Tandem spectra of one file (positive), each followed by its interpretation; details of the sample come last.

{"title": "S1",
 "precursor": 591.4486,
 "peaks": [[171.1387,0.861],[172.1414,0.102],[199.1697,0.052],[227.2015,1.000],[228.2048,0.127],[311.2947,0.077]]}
[M+H]+ of C32H62O9; probably CCCCCCCCCCCC(=O)OCCOCCOCCOCCOCCOCCOC(=O)CCCCCCC or a near isomer. Estimated probability 0.73. Retention 410 s.
Peak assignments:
- m/z 171.1387 C10H19O2+
- m/z 199.1697 C12H23O2+
- m/z 227.2015 C14H27O2+
- m/z 311.2947 C20H39O2+
Ranked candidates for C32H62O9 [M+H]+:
- CCCCCCCCCCCC(=O)OCCOCCOCCOCCOCCOCCOC(=O)CCCCCCC (0.73)
- CCCCCCCCCCCC(=O)OCCOCCOCCOCCOCCOCCOC(=O)C(CC)CCCC (0.03)
- other (0.24)

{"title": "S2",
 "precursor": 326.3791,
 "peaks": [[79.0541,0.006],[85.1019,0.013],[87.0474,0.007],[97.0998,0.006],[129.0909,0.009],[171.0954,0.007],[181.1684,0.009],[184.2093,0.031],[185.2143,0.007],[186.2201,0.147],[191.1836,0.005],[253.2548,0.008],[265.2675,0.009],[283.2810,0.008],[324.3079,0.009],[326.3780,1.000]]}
The ion is C22H48N+. This scan alone may not settle the call. Retention 411 s.

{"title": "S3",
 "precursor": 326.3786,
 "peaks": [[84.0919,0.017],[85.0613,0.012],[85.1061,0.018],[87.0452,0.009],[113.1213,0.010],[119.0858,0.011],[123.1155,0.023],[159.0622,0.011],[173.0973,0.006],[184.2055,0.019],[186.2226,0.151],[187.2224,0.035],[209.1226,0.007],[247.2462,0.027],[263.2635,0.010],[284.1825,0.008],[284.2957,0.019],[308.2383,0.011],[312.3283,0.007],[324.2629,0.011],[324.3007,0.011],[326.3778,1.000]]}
Tentatively Didecyl-dimethylammonium, CCCCCCCCCC[N+](C)(C)CCCCCCCCCC or a related isomer (C22H48N, [M]+). Estimated probability 0.60. Retention 415 s.
Peak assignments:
- m/z 184.2055 C12H26N+
- m/z 186.2226 C12H28N+
- m/z 326.3778 precursor
Ranked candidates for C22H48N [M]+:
- Didecyl-dimethylammonium, CCCCCCCCCC[N+](C)(C)CCCCCCCCCC (0.39)
- other (0.61)

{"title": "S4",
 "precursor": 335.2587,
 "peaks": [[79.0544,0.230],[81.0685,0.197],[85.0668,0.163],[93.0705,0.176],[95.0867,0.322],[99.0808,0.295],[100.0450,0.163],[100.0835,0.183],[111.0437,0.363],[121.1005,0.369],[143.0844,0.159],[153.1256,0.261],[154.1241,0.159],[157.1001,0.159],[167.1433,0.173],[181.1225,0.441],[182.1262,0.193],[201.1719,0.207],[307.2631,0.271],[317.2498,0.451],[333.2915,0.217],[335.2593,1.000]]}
The ion is C21H35O3+. Retention 416 s.

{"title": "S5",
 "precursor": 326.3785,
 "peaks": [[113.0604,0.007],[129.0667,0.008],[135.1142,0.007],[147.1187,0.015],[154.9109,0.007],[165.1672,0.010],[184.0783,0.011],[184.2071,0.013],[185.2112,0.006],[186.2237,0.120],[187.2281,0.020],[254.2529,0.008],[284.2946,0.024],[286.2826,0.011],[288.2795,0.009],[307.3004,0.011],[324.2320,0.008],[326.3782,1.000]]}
Ion formula probably C22H48N+. Retention 417 s.

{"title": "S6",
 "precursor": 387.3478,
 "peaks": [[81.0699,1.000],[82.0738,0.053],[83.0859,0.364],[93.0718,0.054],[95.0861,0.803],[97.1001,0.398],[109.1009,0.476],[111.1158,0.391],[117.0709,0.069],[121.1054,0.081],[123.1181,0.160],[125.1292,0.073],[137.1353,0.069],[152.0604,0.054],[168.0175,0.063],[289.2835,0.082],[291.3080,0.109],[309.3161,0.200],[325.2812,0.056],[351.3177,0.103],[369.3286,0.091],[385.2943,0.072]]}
Ion formula probably C23H47O4+. Another ion of the same compound would help confirm this. Estimated probability 0.81. Retention 421 s.
Peak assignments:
- m/z 81.0699 C6H9+
- m/z 83.0859 C6H11+
- m/z 95.0861 C7H11+
- m/z 109.1009 C8H13+
- m/z 117.0709 C9H9+
- m/z 309.3161 C21H41O+

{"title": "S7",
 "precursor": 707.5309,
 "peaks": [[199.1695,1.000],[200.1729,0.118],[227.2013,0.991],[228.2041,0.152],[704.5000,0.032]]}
[M+H]+ of C38H74O11; probably CCCCCCCCCCCC(=O)OCCOCCOCCOCCOCCOCCOCCOCCOC(=O)CCCCCCCCC or a near isomer. Estimated probability 0.75. Retention 424 s.
Peak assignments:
- m/z 199.1695 C12H23O2+
- m/z 227.2013 C14H27O2+
Ranked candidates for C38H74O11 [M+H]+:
- CCCCCCCCCCCC(=O)OCCOCCOCCOCCOCCOCCOCCOCCOC(=O)CCCCCCCCC (0.75)
- other (0.25)

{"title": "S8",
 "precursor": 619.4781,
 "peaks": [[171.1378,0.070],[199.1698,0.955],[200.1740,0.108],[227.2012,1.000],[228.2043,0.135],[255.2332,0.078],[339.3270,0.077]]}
Ion formula probably C34H67O9+. Another ion of the same compound would help confirm this. Estimated probability 0.77. Retention 441 s.
Peak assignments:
- m/z 171.1378 C10H19O2+
- m/z 199.1698 C12H23O2+
- m/z 227.2012 C14H27O2+
- m/z 255.2332 C16H31O2+
- m/z 339.3270 C22H43O2+

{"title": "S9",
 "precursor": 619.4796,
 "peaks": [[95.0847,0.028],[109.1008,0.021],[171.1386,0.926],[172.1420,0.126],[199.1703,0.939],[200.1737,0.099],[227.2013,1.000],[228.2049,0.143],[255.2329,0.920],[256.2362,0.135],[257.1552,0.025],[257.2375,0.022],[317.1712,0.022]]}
Ion formula probably C34H67O9+. Another ion of the same compound would help confirm this. Estimated probability 0.75. Retention 443 s.
Peak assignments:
- m/z 171.1386 C10H19O2+
- m/z 199.1703 C12H23O2+
- m/z 227.2013 C14H27O2+
- m/z 255.2329 C16H31O2+

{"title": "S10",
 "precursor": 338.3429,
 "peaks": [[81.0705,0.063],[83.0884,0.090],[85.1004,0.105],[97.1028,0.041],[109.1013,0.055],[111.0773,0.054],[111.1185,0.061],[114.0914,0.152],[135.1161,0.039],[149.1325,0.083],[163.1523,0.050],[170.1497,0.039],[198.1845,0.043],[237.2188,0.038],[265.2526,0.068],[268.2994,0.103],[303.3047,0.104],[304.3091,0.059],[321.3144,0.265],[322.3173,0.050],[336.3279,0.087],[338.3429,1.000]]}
Ion formula probably C22H44NO+. Retention 446 s.

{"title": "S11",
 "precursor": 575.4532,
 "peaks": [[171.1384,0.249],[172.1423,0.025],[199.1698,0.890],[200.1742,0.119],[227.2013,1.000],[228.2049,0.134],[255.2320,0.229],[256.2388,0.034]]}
[M+H]+ of C32H62O8; probably CCCCCCCCCCCC(=O)OCCOCCOCCOCCOCCOC(=O)CCCCCCCCC or a near isomer. Estimated probability 0.71. Retention 450 s.
Peak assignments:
- m/z 171.1384 C10H19O2+
- m/z 199.1698 C12H23O2+
- m/z 227.2013 C14H27O2+
- m/z 255.2320 C16H31O2+
Ranked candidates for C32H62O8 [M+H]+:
- CCCCCCCCCCCC(=O)OCCOCCOCCOCCOCCOC(=O)CCCCCCCCC (0.71)
- other (0.29)

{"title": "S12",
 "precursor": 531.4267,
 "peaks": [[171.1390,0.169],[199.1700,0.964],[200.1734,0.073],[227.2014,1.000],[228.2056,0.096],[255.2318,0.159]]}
Ion formula probably C30H59O7+. Estimated probability 0.59. Retention 458 s.
Peak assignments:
- m/z 171.1390 C10H19O2+
- m/z 199.1700 C12H23O2+
- m/z 227.2014 C14H27O2+
- m/z 255.2318 C16H31O2+
Ranked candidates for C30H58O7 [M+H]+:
- CCCCCCCCCCCC(=O)OCCOCCOCCOCCOC(=O)CCCCCCCCC (0.48)
- other (0.52)

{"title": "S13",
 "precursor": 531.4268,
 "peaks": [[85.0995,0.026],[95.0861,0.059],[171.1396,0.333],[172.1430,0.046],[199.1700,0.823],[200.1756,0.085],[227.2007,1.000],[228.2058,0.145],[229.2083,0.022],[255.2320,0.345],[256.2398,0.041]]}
Ion formula probably C30H59O7+. Estimated probability 0.59. Retention 459 s.
Peak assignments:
- m/z 95.0861 C7H11+
- m/z 199.1700 C12H23O2+
- m/z 227.2007 C14H27O2+
- m/z 255.2320 C16H31O2+
Ranked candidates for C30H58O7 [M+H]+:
- CCCCCCCCCCCC(=O)OCCOCCOCCOCCOC(=O)CCCCCCCCC (0.48)
- other (0.52)

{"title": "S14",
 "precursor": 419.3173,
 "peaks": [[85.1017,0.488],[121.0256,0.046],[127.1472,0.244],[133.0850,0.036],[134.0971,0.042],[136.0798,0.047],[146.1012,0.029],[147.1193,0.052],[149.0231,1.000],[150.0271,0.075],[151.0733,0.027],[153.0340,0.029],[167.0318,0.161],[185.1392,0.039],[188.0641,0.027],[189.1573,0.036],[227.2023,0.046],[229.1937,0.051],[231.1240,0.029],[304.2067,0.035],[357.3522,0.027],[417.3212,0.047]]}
C26H43O4+; most likely C26H42O4 as [M+H]+. No structure assigned. This scan alone may not settle the call. Estimated probability 0.87. Retention 469 s.
Peak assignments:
- m/z 85.1017 C6H13+
- m/z 149.0231 C8H5O3+
Ranked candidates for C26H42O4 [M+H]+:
- Diisononyl phthalate, CC(C)CCCCCCOC(=O)c1ccccc1C(=O)OCCCCCCC(C)C (0.23)
- bis(2,5-dimethylheptan-4-yl) benzene-1,2-dicarboxylate, CCC(C)C(CC(C)C)OC(=O)c1ccccc1C(=O)OC(CC(C)C)C(C)CC (0.07)
- Dinonyl phthalate, CCCCCCCCCOC(=O)c1ccccc1C(=O)OCCCCCCCCC (0.04)
- Octyl decyl phthalate, CCCCCCCCCCOC(=O)c1ccccc1C(=O)OCCCCCCCC (0.03)
- other (0.63)

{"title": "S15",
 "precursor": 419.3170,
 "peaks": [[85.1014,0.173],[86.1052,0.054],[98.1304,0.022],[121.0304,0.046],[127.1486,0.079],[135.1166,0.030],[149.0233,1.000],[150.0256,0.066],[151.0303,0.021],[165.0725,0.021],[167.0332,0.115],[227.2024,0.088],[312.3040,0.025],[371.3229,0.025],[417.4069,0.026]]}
C26H43O4+; most likely C26H42O4 as [M+H]+. No structure assigned. Estimated probability 0.74. Retention 473 s.
Peak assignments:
- m/z 85.1014 C6H13+
- m/z 127.1486 C9H19+
- m/z 149.0233 C8H5O3+
Ranked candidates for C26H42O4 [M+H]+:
- Diisononyl phthalate, CC(C)CCCCCCOC(=O)c1ccccc1C(=O)OCCCCCCC(C)C (0.26)
- Octyl decyl phthalate, CCCCCCCCCCOC(=O)c1ccccc1C(=O)OCCCCCCCC (0.05)
- Dinonyl phthalate, CCCCCCCCCOC(=O)c1ccccc1C(=O)OCCCCCCCCC (0.04)
- bis(2-ethylheptyl) benzene-1,2-dicarboxylate, CCCCCC(CC)COC(=O)c1ccccc1C(=O)OCC(CC)CCCCC (0.03)
- other (0.62)

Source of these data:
Species: Homo sapiens
Mass spectrometer: maXis
This injection: treatment: diet with fewer than 10 types of plants; method: maXis QTOF LC-MS
Project: American Gut Project - Subset of High vs Low Plant Eaters - MZmine Processing for FBMN
